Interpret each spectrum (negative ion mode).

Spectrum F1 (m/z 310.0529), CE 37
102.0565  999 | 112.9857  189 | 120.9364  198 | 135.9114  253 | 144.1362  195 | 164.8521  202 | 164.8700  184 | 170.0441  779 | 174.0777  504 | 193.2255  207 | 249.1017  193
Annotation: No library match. Formula: undetermined. Eluted at 29.8 min.

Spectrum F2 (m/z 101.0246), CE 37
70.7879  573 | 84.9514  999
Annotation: Best ion formula, uncertain: C4H5O3-. Another ion of the same compound would help confirm this. The spectrum may be mixed. Eluted at 29.7 min.

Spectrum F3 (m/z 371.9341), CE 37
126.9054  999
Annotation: Reads as inorganic or metal-containing ion. This scan alone may not settle the call. (p = 0.78). Eluted at 29.7 min.

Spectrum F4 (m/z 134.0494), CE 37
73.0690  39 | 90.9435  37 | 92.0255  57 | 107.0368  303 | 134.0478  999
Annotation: Best ion formula, uncertain: C5H4N5-. (p = 0.54). Eluted at 30.0 min.
Annotated peaks: 92.0255 C4H2N3- loss of CH2N2 | 107.0368 C4H3N4- loss of HCN | 134.0478 precursor
Chance of each structure for C5H5N5 [M-H]-: Adenine, Nc1nc[nH]c2ncnc1-2: 0.21 | 1H-Pyrazolo[3,4-d]pyrimidin-4-amine, Nc1ncnc2[nH]ncc12: 0.05 | something else: 0.74

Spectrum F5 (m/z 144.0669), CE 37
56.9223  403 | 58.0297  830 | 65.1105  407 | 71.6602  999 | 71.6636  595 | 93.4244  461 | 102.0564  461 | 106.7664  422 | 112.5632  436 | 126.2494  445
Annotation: Ion formula C6H10NO3-; adduct and structure open. Much of the strong signal is not assigned to this ion. Eluted at 29.6 min.

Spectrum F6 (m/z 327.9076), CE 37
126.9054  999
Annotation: Reads as inorganic or metal-containing ion. (p = 0.65). Eluted at 29.6 min.

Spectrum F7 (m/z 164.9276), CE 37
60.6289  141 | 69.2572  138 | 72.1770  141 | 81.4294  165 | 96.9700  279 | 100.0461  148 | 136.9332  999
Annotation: Reads as inorganic or metal-containing ion. This scan alone may not settle the call. (p = 0.78). Eluted at 29.6 min.

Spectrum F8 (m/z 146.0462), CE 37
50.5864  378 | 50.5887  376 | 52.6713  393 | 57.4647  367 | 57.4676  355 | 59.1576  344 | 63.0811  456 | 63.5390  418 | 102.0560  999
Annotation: Ion formula C5H8NO4-; adduct and structure open. This scan alone may not settle the call. Much of the strong signal is not assigned to this ion. Eluted at 29.6 min.

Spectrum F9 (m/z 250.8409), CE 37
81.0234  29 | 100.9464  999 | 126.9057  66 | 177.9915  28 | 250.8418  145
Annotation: Reads as inorganic or metal-containing ion. (p = 0.65). Eluted at 29.6 min.

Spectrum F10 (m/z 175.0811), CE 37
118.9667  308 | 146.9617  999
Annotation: Reads as inorganic or metal-containing ion. (p = 0.80) The spectrum may be mixed. Eluted at 29.8 min.

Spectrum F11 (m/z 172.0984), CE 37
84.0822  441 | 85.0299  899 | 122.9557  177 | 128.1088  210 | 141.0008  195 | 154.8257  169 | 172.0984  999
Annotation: Ion C8H14NO3-, likely [M-H]- of C8H15NO3; structure open. (p = 0.77). Eluted at 29.9 min.
Annotated peaks: 84.0822 C5H10N- loss of C3H4O3 | 85.0299 C4H5O2- loss of C4H9NO | 128.1088 C7H14NO- loss of CO2 | 172.0984 precursor
Chance of each structure for C8H15NO3 [M-H]-: Acrylamide-sodium acrylate resin, CCC(CC(C)C(=O)O)C(N)=O: 0.14 | something else: 0.86

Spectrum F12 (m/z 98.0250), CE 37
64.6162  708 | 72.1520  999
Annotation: Ion formula C4H4NO2-; adduct and structure open. This scan alone may not settle the call. Much of the strong signal is not assigned to this ion. Eluted at 29.9 min.

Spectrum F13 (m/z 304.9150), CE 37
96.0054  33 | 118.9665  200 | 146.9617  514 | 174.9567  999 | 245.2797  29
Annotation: Reads as inorganic or metal-containing ion. (p = 0.80). Eluted at 29.8 min.

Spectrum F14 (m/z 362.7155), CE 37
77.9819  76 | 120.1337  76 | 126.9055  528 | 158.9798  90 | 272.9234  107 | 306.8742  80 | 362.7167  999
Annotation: Reads as inorganic or metal-containing ion. (p = 0.65). Eluted at 29.6 min.

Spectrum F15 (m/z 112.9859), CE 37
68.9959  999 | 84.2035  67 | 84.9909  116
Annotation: [M-H]- of C2HF3O2; a weak lead is Trifluoroacetic acid, O=C(O)C(F)(F)F or something close to it. (p = 0.52). Eluted at 29.7 min.
Annotated peaks: 68.9959 CF3- loss of CO2 | 84.9909 CF3O- loss of CO
Chance of each structure for C2HF3O2 [M-H]-: Trifluoroacetic acid, O=C(O)C(F)(F)F: 0.48 | something else: 0.52

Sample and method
Source: Mus musculus
Acquired on: Thermo Q Exactive Plus Orbitrap
Study design: Primary hepatocytes from GLS2 knockout and wild-type mice were compared after a glutamine-free period and 60 min of glutamine resupply. The aim was to find metabolite features altered by GLS2 loss and to test a retention time prediction model for identifying them.
This injection: genotype: wild type; treatment: 5 mM glutamine resupply after glutamine-free medium; material: primary hepatocytes; time: 60 min after glutamine; chromatography: Other; HILICpak VT50 2D column (150 mm x 2.0 mm, 5 µm particle size, Shodex, Japan)
Data set: GLS2KO vs WT mouse hepatocytes
